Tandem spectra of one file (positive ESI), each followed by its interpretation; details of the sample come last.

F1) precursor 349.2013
93.0700 ... 164 C7H9+; 95.0855 ... 193 C7H11+; 107.0855 ... 224 C8H11+; 109.1012 ... 172 C8H13+; 113.0598 ... 174 C6H9O2+; 119.0856 ... 209 C9H11+; 121.1014 ... 165 C9H13+; 133.1013 ... 215 C10H13+; 135.0804 ... 185 C9H11O+; 145.1012 ... 227 C11H13+; 147.1167 ... 184 C11H15+; 149.0965 ... 148 C10H13O+; 157.1013 ... 166 C12H13+; 159.1170 ... 234 C12H15+; 171.1167 ... 195 C13H15+; 173.1320 ... 164 C13H17+; 187.1123 ... 176 C13H15O+; 201.1272 ... 174 C14H17O+; 225.1633 ... 153 C17H21+; 243.1743 ... 194 C17H23O+; 257.1904 ... 160 C18H25O+ (loss of C2H4O4); 267.1758 ... 152; 271.1710 ... 235; 285.1867 ... 553; 303.1970 ... 270; 313.1820 ... 346; 331.1920 ... 634; 349.2017 ... 999 C20H29O5+ precursor.
Interpretation: C20H29O5+; most likely C20H28O5 as [M+H]+. No structure assigned. Estimated probability 0.88. tR 8.7 min.

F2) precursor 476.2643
81.0701 ... 149 C6H9+; 95.0855 ... 243 C7H11+; 107.0856 ... 245 C8H11+; 109.0647 ... 180 C7H9O+; 109.1013 ... 175 C8H13+; 119.0853 ... 249 C9H11+; 121.1008 ... 179 C9H13+; 123.0802 ... 194 C8H11O+; 133.1015 ... 168 C10H13+; 145.1013 ... 156 C11H13+; 149.0964 ... 170 C10H13O+; 159.1166 ... 217 C12H15+; 161.0965 ... 201 C11H13O+; 173.1324 ... 160 C13H17+; 175.1122 ... 200 C12H15O+; 177.0910 ... 142 C11H13O2+; 187.1122 ... 161 C13H15O+; 199.1117 ... 162 C14H15O+; 201.1268 ... 167 C14H17O+; 217.1218 ... 166 C14H17O2+; 367.2275 ... 160 C24H31O3+; 377.2106 ... 148 C25H29O3+ (loss of CH9NO4); 395.2229 ... 377 C25H31O4+ (loss of CH7NO3); 413.2361 ... 462; 423.2114 ... 374; 423.2585 ... 163; 441.2268 ... 999 C26H33O6+ (loss of H2O + NH3); 459.2422 ... 969.
Interpretation: C26H38NO7+; most likely C26H34O7 as [M+NH4]+. No structure assigned. Estimated probability 0.76. tR 8.7 min.

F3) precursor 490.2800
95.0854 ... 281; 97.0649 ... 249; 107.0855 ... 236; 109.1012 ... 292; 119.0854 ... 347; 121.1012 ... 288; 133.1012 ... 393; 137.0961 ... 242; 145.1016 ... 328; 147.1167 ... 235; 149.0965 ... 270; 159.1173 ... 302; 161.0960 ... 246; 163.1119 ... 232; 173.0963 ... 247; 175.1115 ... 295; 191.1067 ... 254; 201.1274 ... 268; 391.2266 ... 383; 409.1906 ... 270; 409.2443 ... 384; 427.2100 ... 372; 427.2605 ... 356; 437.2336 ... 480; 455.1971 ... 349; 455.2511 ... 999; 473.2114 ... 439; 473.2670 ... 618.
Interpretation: Low-mass fragments fit 163.1119 C11H15O+, 159.1173 C12H15+, 149.0965 C10H13O+, 147.1167 C11H15+, 145.1016 C11H13+, 137.0961 C9H13O+, 133.1012 C10H13+, 121.1012 C9H13+, 119.0854 C9H11+, 109.1012 C8H13+, 107.0855 C8H11+, 97.0649 C6H9O+, 95.0854 C7H11+. Formula: undetermined. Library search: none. tR 8.7 min.

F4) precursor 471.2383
81.0701 ... 224 C6H9+; 93.0700 ... 263 C7H9+; 95.0854 ... 306 C7H11+; 105.0698 ... 220 C8H9+; 107.0854 ... 349 C8H11+; 109.1012 ... 254 C8H13+; 119.0855 ... 371 C9H11+; 121.1012 ... 314 C9H13+; 123.0806 ... 310 C8H11O+; 133.1011 ... 301 C10H13+; 135.0804 ... 265 C9H11O+; 135.1169 ... 224 C10H15+; 137.0961 ... 238 C9H13O+; 147.1167 ... 278 C11H15+; 149.0964 ... 216 C10H13O+; 159.1170 ... 327 C12H15+; 161.0963 ... 291 C11H13O+; 161.1327 ... 226 C12H17+; 175.1120 ... 313 C12H15O+; 187.1114 ... 231 C13H15O+; 189.1273 ... 221 C13H17O+; 191.1065 ... 205 C12H15O2+; 217.1223 ... 217 C14H17O2+; 407.2168 ... 226; 435.2151 ... 219 C27H31O5+ (loss of 2 H2O); 453.2219 ... 344; 453.2680 ... 209; 471.2404 ... 999 C27H35O7+ precursor.
Interpretation: Tentative composition C27H35O7+. Estimated probability 0.82. tR 8.8 min.

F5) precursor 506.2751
95.0855 ... 351 C7H11+; 105.0700 ... 215 C8H9+; 107.0857 ... 344 C8H11+; 109.1014 ... 289 C8H13+; 119.0859 ... 303 C9H11+; 121.1012 ... 317 C9H13+; 123.0803 ... 264 C8H11O+; 133.1012 ... 300 C10H13+; 135.1168 ... 234 C10H15+; 137.0960 ... 243 C9H13O+; 145.1012 ... 220 C11H13+; 147.1170 ... 224 C11H15+; 149.0964 ... 226 C10H13O+; 159.1164 ... 272 C12H15+; 161.1327 ... 258 C12H17+; 163.1118 ... 242 C11H15O+; 175.1121 ... 264 C12H15O+; 177.0909 ... 236 C11H13O2+; 177.1275 ... 212 C12H17O+; 179.1069 ... 250 C11H15O2+; 201.1272 ... 204 C14H17O+; 217.1228 ... 213 C14H17O2+; 407.2213 ... 225 C26H31O4+ (loss of CH9NO4); 425.2291 ... 389; 443.2495 ... 298; 453.2202 ... 545; 471.2368 ... 999 C27H35O7+ (loss of H2O + NH3); 489.2512 ... 504.
Interpretation: Tentative composition C27H40NO8+. Estimated probability 0.59. tR 8.8 min.

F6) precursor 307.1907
81.0701 ... 377 C6H9+; 93.0699 ... 387 C7H9+; 95.0855 ... 505 C7H11+; 105.0700 ... 310 C8H9+; 107.0855 ... 468 C8H11+; 109.0648 ... 284 C7H9O+; 109.1011 ... 336 C8H13+; 111.0804 ... 273 C7H11O+; 119.0855 ... 503 C9H11+; 121.1011 ... 331 C9H13+; 123.0804 ... 383 C8H11O+; 133.1011 ... 400 C10H13+; 135.0803 ... 371 C9H11O+; 137.0961 ... 469 C9H13O+; 145.1010 ... 321 C11H13+; 147.1167 ... 249 C11H15+; 149.0963 ... 302 C10H13O+; 159.1167 ... 249 C12H15+; 165.0912 ... 274 C10H13O2+; 173.1326 ... 249 C13H17+; 229.1585 ... 354 C16H21O+ (loss of C2H6O3); 243.1739 ... 274 C17H23O+ (loss of CH2O2 + H2O); 247.1692 ... 363 C16H23O2+ (loss of C2H4O2); 261.1852 ... 430 C17H25O2+ (loss of CH2O2); 271.1694 ... 403 C18H23O2+ (loss of 2 H2O); 289.1210 ... 402; 289.1788 ... 844; 307.1897 ... 999 C18H27O4+ precursor.
Interpretation: Composition C18H27O4+; not identified further. Estimated probability 1.00. tR 8.8 min.

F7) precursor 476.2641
81.0702 ... 287 C6H9+; 95.0854 ... 457 C7H11+; 105.0701 ... 260 C8H9+; 107.0856 ... 415 C8H11+; 109.1012 ... 397 C8H13+; 119.0854 ... 277 C9H11+; 121.1011 ... 310 C9H13+; 123.0803 ... 323 C8H11O+; 133.1005 ... 308 C10H13+; 135.0806 ... 232 C9H11O+; 135.1167 ... 269 C10H15+; 137.0965 ... 263 C9H13O+; 147.1166 ... 228 C11H15+; 159.1171 ... 339 C12H15+; 161.0966 ... 248 C11H13O+; 161.1325 ... 235 C12H17+; 163.1120 ... 250 C11H15O+; 175.1120 ... 254 C12H15O+; 187.1120 ... 236 C13H15O+; 189.0905 ... 240 C12H13O2+; 377.2115 ... 295 C25H29O3+ (loss of CH9NO4); 395.2205 ... 545 C25H31O4+ (loss of CH7NO3); 413.1927 ... 245; 413.2367 ... 370; 423.2079 ... 448; 423.2556 ... 330; 441.2251 ... 999; 459.2426 ... 831.
Interpretation: C26H38NO7+; most likely C26H34O7 as [M+NH4]+. No structure assigned. A better scan would help confirm this. Estimated probability 0.71. tR 8.9 min.

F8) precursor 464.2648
93.0699 ... 225 C7H9+; 95.0856 ... 283 C7H11+; 107.0855 ... 330 C8H11+; 109.0648 ... 237 C7H9O+; 109.1011 ... 249 C8H13+; 119.0857 ... 300 C9H11+; 121.1013 ... 339 C9H13+; 123.0806 ... 227 C8H11O+; 133.1010 ... 218 C10H13+; 135.0806 ... 245 C9H11O+; 145.1012 ... 217 C11H13+; 147.1164 ... 241 C11H15+; 149.0957 ... 257 C10H13O+; 151.0752 ... 203 C9H11O2+; 161.0959 ... 213 C11H13O+; 173.0959 ... 212 C12H13O+; 175.1129 ... 248; 215.1277 ... 227 C11H19O4+; 369.2063 ... 216 C23H29O4+ (loss of C2H9NO3); 383.2230 ... 581 C24H31O4+ (loss of CH7NO3); 393.2053 ... 198 C25H29O4+ (loss of H9NO3); 401.1866 ... 233; 401.2366 ... 421; 411.2150 ... 611; 429.1821 ... 236; 429.2289 ... 999; 447.1836 ... 388; 447.2474 ... 531.
Interpretation: C25H38NO7+; most likely C25H34O7 as [M+NH4]+. No structure assigned. Estimated probability 0.94. tR 8.9 min.

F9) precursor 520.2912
93.0699 ... 254 C7H9+; 95.0856 ... 317 C7H11+; 107.0857 ... 396 C8H11+; 109.1012 ... 350 C8H13+; 119.0854 ... 400 C9H11+; 121.1012 ... 430 C9H13+; 123.0805 ... 268 C8H11O+; 133.1012 ... 376 C10H13+; 135.0805 ... 296 C9H11O+; 145.1014 ... 325 C11H13+; 147.1170 ... 272 C11H15+; 149.0957 ... 280 C10H13O+; 159.1174 ... 330 C12H15+; 161.0956 ... 317 C11H13O+; 165.0910 ... 257 C10H13O2+; 171.1171 ... 292 C13H15+; 175.1116 ... 335 C12H15O+; 177.0910 ... 232 C11H13O2+; 187.1113 ... 259 C13H15O+; 191.1062 ... 253 C12H15O2+; 203.1067 ... 228 C13H15O2+; 217.1226 ... 235 C14H17O2+; 231.1385 ... 244 C15H19O2+; 439.2499 ... 301; 467.2419 ... 676 C28H35O6+ (loss of 2 H2O + NH3); 485.2581 ... 999; 503.2289 ... 263; 503.2748 ... 426.
Interpretation: C28H42NO8+; most likely C28H38O8 as [M+NH4]+. No structure assigned. Estimated probability 0.76. tR 8.9 min.

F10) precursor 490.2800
95.0856 ... 363 C7H11+; 107.0856 ... 368 C8H11+; 109.0648 ... 241 C7H9O+; 109.1014 ... 303 C8H13+; 119.0857 ... 337 C9H11+; 121.1010 ... 419 C9H13+; 123.0805 ... 265 C8H11O+; 133.1008 ... 368 C10H13+; 135.0806 ... 298 C9H11O+; 145.1012 ... 240 C11H13+; 147.1170 ... 282 C11H15+; 149.0961 ... 285 C10H13O+; 159.1170 ... 342 C12H15+; 161.0962 ... 355 C11H13O+; 163.0754 ... 318 C10H11O2+; 163.1115 ... 271 C11H15O+; 173.0959 ... 236 C12H13O+; 173.1320 ... 265 C13H17+; 175.1115 ... 282 C12H15O+; 187.1112 ... 331 C13H15O+; 189.1266 ... 249 C13H17O+; 205.1219 ... 333 C13H17O2+; 409.2397 ... 578; 427.2562 ... 431 C22H37NO7+•; 437.2305 ... 520; 455.2448 ... 999; 473.2107 ... 412; 473.2663 ... 622.
Interpretation: Tentative composition C27H40NO7+. This ion alone may not settle the call. Estimated probability 0.55. tR 8.9 min.

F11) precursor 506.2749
81.0701 ... 315 C6H9+; 95.0855 ... 518 C7H11+; 107.0856 ... 439 C8H11+; 109.1012 ... 335 C8H13+; 119.0857 ... 292 C9H11+; 121.1014 ... 512 C9H13+; 123.0801 ... 410 C8H11O+; 133.1010 ... 394 C10H13+; 135.0803 ... 389 C9H11O+; 135.1169 ... 301 C10H15+; 145.1013 ... 371 C11H13+; 149.0959 ... 400 C10H13O+; 159.1168 ... 458 C12H15+; 161.0957 ... 340 C11H13O+; 171.1176 ... 318 C13H15+; 173.1326 ... 294 C13H17+; 175.1118 ... 380 C12H15O+; 189.1278 ... 383 C13H17O+; 191.1069 ... 339 C12H15O2+; 201.1272 ... 309 C14H17O+; 203.1427 ... 316 C14H19O+; 205.1225 ... 294 C13H17O2+; 425.2289 ... 419; 443.2458 ... 496; 453.2116 ... 365; 453.2656 ... 533; 471.2327 ... 999; 489.2490 ... 995 C27H37O8+ (loss of NH3).
Interpretation: Tentative composition C27H40NO8+. Estimated probability 0.59. tR 8.9 min.

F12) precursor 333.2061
81.0700 ... 178 C6H9+; 93.0700 ... 161 C7H9+; 95.0856 ... 310 C7H11+; 105.0700 ... 178 C8H9+; 107.0856 ... 246 C8H11+; 109.1013 ... 207 C8H13+; 119.0856 ... 181 C9H11+; 121.1011 ... 165 C9H13+; 131.0855 ... 158 C10H11+; 133.1011 ... 229 C10H13+; 135.1167 ... 181 C10H15+; 145.1013 ... 244 C11H13+; 147.1170 ... 182 C11H15+; 157.1012 ... 164 C12H13+; 159.1170 ... 248 C12H15+; 171.1167 ... 199 C13H15+; 173.1325 ... 150 C13H17+; 185.1326 ... 283 C14H17+; 193.1223 ... 169 C12H17O2+; 241.1952 ... 846 C18H25+ (loss of C2H4O4); 251.1798 ... 177 C19H23+ (loss of CH6O4); 259.2058 ... 310 C18H27O+ (loss of C2H2O3); 269.1899 ... 513 C19H25O+ (loss of CH2O2 + H2O); 287.1644 ... 173 C18H23O3+ (loss of C2H6O); 287.2005 ... 395 C19H27O2+ (loss of CH2O2); 297.1852 ... 202 C20H25O2+ (loss of 2 H2O); 315.1942 ... 579; 333.2053 ... 999 C20H29O4+ precursor.
Interpretation: C20H29O4+; most likely C20H28O4 as [M+H]+. No structure assigned. Estimated probability 0.72. tR 9.0 min.

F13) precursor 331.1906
81.0701 ... 110 C6H9+; 95.0853 ... 146 C7H11+; 105.0699 ... 117 C8H9+; 107.0856 ... 161 C8H11+; 119.0856 ... 153 C9H11+; 121.1013 ... 134 C9H13+; 133.1012 ... 115 C10H13+; 145.1014 ... 112 C11H13+; 157.1013 ... 137 C12H13+; 159.1170 ... 107 C12H15+; 161.0962 ... 110 C11H13O+; 173.0960 ... 110 C12H13O+; 175.0753 ... 258 C11H11O2+; 187.1115 ... 111 C13H15O+; 203.0701 ... 325 C12H11O3+; 229.1226 ... 150 C15H17O2+; 243.1381 ... 235 C16H19O2+ (loss of C4H8O2); 247.0599 ... 420; 253.1589 ... 116 C18H21O+ (loss of C2H6O3); 257.1169 ... 139 C16H17O3+ (loss of C4H10O); 267.1747 ... 163 C19H23O+ (loss of CH2O2 + H2O); 271.1693 ... 164 C18H23O2+ (loss of C2H4O2); 285.1490 ... 124 C18H21O3+ (loss of C2H6O); 285.1851 ... 383 C19H25O2+ (loss of CH2O2); 295.1699 ... 164 C20H23O2+ (loss of 2 H2O); 313.1432 ... 108; 313.1787 ... 472; 331.1901 ... 999 C20H27O4+ precursor.
Interpretation: Composition C20H27O4+; not identified further. Estimated probability 1.00. tR 9.0 min.
Ranked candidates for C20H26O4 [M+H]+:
  0.30 Sarcostolide C, CC1=CC(=O)CC2=CC(OC2=O)C(C(C)C)CC(=O)C(C)=CCC1
  0.70 something else

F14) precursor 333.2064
81.0700 ... 252 C6H9+; 93.0699 ... 213 C7H9+; 95.0855 ... 294 C7H11+; 105.0699 ... 264 C8H9+; 107.0855 ... 235 C8H11+; 109.1012 ... 179 C8H13+; 119.0855 ... 363 C9H11+; 121.1012 ... 177 C9H13+; 131.0856 ... 171 C10H11+; 133.1011 ... 272 C10H13+; 135.0803 ... 171 C9H11O+; 145.1011 ... 208 C11H13+; 147.0804 ... 190 C10H11O+; 147.1167 ... 169 C11H15+; 149.0961 ... 464 C10H13O+; 159.1169 ... 265 C12H15+; 171.1168 ... 190 C13H15+; 173.1324 ... 161 C13H17+; 187.1119 ... 183 C13H15O+; 189.1637 ... 189 C14H21+; 215.1067 ... 280 C14H15O2+; 233.1171 ... 347 C14H17O3+; 269.1900 ... 275 C19H25O+ (loss of CH2O2 + H2O); 273.1851 ... 171 C18H25O2+ (loss of C2H4O2); 287.2006 ... 266 C19H27O2+ (loss of CH2O2); 297.1843 ... 295 C20H25O2+ (loss of 2 H2O); 315.1942 ... 600; 333.2060 ... 999 C20H29O4+ precursor.
Interpretation: Composition C20H29O4+; not identified further. Estimated probability 1.00. tR 9.1 min.

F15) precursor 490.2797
81.0699 ... 192 C6H9+; 95.0856 ... 261 C7H11+; 107.0853 ... 281 C8H11+; 109.0648 ... 188 C7H9O+; 109.1012 ... 270 C8H13+; 119.0854 ... 366 C9H11+; 121.1011 ... 353 C9H13+; 123.1167 ... 179 C9H15+; 126.0548 ... 194; 133.1010 ... 267 C10H13+; 135.1168 ... 180 C10H15+; 137.0959 ... 180 C9H13O+; 145.1008 ... 209 C11H13+; 147.1166 ... 211 C11H15+; 149.0963 ... 209 C10H13O+; 159.1169 ... 264 C12H15+; 161.1326 ... 183 C12H17+; 171.1168 ... 182 C13H15+; 173.1318 ... 263 C13H17+; 203.1060 ... 238 C13H15O2+; 287.0294 ... 273; 409.2382 ... 296 C26H33O4+ (loss of CH7NO3); 427.2575 ... 223 C22H37NO7+•; 437.2312 ... 413 C27H33O5+ (loss of 2 H2O + NH3); 455.2461 ... 999; 472.2769 ... 263; 473.2599 ... 488; 490.2805 ... 250 C27H40NO7+ precursor.
Interpretation: Tentative composition C27H40NO7+. A better scan would help confirm this. Estimated probability 0.80. tR 9.1 min.

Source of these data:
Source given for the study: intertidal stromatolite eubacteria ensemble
Mass spectrometer: Q Exactive
Site: S1
Setting: stromatolite barrage pool
Material: pool water (dissolved organic matter)
Method: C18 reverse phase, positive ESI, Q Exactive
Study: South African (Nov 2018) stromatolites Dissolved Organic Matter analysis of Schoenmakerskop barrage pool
